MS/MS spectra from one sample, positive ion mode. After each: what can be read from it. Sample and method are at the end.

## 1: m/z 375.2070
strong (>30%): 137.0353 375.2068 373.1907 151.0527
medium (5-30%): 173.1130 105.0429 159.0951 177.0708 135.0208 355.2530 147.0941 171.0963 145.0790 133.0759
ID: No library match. No formula scored well. Retention time: 3.9 min.

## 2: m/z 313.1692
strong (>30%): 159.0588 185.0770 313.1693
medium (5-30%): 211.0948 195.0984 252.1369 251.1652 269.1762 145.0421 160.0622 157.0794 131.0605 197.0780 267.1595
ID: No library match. No formula scored well. By mass alone: 131.0605 C8H7N2+. Retention time: 4.0 min.

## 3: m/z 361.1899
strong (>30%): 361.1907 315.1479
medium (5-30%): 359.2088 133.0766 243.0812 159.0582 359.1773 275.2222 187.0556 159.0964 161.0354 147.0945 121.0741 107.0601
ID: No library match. No formula scored well. Precursor loses C2H6O to 315.1479. By mass alone: 107.0601 C6H7N2+. Retention time: 4.0 min.

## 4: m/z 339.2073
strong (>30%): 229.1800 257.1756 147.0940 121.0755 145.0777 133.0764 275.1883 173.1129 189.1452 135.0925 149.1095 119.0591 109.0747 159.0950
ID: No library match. No formula scored well. Retention time: 4.0 min.

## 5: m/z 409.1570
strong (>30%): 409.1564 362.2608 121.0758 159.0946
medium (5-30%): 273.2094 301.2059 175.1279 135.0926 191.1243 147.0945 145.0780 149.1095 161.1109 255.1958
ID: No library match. No formula scored well. By mass alone: 121.0758 C7H9N2+. Retention time: 4.3 min.

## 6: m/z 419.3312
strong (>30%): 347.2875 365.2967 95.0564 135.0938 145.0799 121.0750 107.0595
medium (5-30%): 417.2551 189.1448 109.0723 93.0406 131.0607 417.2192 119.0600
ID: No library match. No formula scored well. By mass alone: 131.0607 C8H7N2+, 119.0600 C7H7N2+. Retention time: 4.4 min.

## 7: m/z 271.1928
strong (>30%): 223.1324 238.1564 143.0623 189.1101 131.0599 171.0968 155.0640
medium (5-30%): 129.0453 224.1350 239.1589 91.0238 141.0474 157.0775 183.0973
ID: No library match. No formula scored well. By mass alone: 131.0599 C8H7N2+. Retention time: 4.4 min.

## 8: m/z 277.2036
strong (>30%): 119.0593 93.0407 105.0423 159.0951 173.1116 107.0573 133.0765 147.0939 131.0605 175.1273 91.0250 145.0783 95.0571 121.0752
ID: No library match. No formula scored well. By mass alone: 131.0605 C8H7N2+. Retention time: 4.4 min.

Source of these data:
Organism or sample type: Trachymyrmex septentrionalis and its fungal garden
Mass spectrometer: impact HD
Extract: dichloromethane:methanol 2:1
Chamber: bottom
Material: fungus garden
Latitude and longitude as deposited: 39.71 N, 74.66 W
Dataset: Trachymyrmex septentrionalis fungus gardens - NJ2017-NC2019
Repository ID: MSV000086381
